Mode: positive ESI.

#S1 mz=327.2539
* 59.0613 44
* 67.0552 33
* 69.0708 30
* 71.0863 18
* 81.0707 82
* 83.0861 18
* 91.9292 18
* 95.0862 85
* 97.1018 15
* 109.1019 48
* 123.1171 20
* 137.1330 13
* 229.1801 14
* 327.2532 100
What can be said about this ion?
Main product ions: 109.1019 C8H13+, 95.0862 C7H11+, 81.0707 C6H9+. Likely formula C19H34O4 ([M+H]+, ion C19H35O4+). Retention 169 s.

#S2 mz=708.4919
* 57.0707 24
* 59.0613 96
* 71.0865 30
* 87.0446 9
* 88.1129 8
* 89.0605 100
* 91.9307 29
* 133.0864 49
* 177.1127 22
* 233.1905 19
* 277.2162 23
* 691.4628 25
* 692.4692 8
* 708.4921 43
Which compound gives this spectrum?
Fragment formulas: 133.0864 C6H13O3+, 89.0605 C4H9O2+. Ion formula probably C36H70NO12+. Retention 169 s.
Candidates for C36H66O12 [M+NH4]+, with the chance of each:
Octoxynol-11, CC(C)(C)CC(C)(C)c1ccc(OCCOCCOCCOCCOCCOCCOCCOCCOCCOCCOCCO)cc1, p=0.44
CCCCCCCCc1ccc(OCCOCCOCCOCCOCCOCCOCCOCCOCCOCCOCCO)cc1, p=0.04
other, p=0.52

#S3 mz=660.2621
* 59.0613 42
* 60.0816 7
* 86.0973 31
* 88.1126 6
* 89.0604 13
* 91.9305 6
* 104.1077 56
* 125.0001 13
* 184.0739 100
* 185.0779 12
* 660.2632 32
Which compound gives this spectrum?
Low-mass fragments fit 104.1077 C5H14NO+, 89.0604 C4H9O2+, 86.0973 C5H12N+, 60.0816 C3H10N+, 59.0613 C2H7N2+. Retention 169 s.

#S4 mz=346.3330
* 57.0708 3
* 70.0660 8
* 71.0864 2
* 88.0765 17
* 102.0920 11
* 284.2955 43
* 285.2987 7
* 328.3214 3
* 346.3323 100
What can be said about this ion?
Assigned ions: 284.2955 C18H38NO+, 88.0765 C4H10NO+. [M+H]+ of C20H43NO3; a weak lead is 2-[2-(2-hydroxyethoxy)ethyl-tetradecylamino]ethanol, CCCCCCCCCCCCCCN(CCO)CCOCCO or something close to it. Retention 170 s.
Candidates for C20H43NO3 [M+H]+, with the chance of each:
2-[2-(2-hydroxyethoxy)ethyl-tetradecylamino]ethanol, CCCCCCCCCCCCCCN(CCO)CCOCCO, p=0.53
other, p=0.47

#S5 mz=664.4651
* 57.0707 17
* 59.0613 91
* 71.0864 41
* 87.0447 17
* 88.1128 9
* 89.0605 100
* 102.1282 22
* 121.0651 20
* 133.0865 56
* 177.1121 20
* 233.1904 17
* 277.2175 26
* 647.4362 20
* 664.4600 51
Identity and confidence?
Low-mass fragments fit 102.1282 C6H16N+, 89.0605 C4H9O2+, 71.0864 C5H11+, 59.0613 C2H7N2+, 57.0707 C4H9+. Formula candidates: C35H62N5O7+ 0.20. Retention 171 s.

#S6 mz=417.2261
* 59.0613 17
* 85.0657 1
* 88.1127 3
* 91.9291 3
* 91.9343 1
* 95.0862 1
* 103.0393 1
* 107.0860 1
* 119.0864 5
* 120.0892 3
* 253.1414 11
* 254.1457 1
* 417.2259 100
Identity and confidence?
Ion formula probably C24H33O6+. A better scan would help confirm this. Retention 171 s.

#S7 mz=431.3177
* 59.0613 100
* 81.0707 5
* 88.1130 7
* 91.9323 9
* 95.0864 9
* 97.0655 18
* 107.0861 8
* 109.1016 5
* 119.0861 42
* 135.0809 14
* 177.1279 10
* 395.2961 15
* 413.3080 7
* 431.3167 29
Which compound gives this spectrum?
Mass differences fit 2 H2O to 395.2961. Fragments: 395.2961 C27H39O2+, 135.0809 C9H11O+, 119.0861 C9H11+, 97.0655 C6H9O+. Ion formula probably C27H43O4+. Retention 172 s.

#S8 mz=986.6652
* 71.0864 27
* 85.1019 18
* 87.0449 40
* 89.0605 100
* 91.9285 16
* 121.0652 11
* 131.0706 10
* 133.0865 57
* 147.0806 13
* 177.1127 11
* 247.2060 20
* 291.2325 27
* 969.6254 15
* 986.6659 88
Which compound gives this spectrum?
Assigned ions: 133.0865 C6H13O3+, 89.0605 C4H9O2+. [M+NH4]+ of C49H92O18; a weak lead is CCCCCCCCCc1ccc(OCCOCCOCCOCCOCCOCCOCCOCCOCCOCCOCCOCCOCCOCCOCCOCCOCCO)cc1 or something close to it. Class: Phenol ethers. Retention 172 s.
Candidates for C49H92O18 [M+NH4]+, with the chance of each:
CCCCCCCCCc1ccc(OCCOCCOCCOCCOCCOCCOCCOCCOCCOCCOCCOCCOCCOCCOCCOCCOCCO)cc1, p=0.37
CCCCCCC(C)(C)c1ccc(OCCOCCOCCOCCOCCOCCOCCOCCOCCOCCOCCOCCOCCOCCOCCOCCOCCO)cc1, p=0.08
CCCCCC(C)(CC)c1ccc(OCCOCCOCCOCCOCCOCCOCCOCCOCCOCCOCCOCCOCCOCCOCCOCCOCCO)cc1, p=0.07
other, p=0.48

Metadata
Sample origin: Homo sapiens
MS platform: Q-Exactive
Preparation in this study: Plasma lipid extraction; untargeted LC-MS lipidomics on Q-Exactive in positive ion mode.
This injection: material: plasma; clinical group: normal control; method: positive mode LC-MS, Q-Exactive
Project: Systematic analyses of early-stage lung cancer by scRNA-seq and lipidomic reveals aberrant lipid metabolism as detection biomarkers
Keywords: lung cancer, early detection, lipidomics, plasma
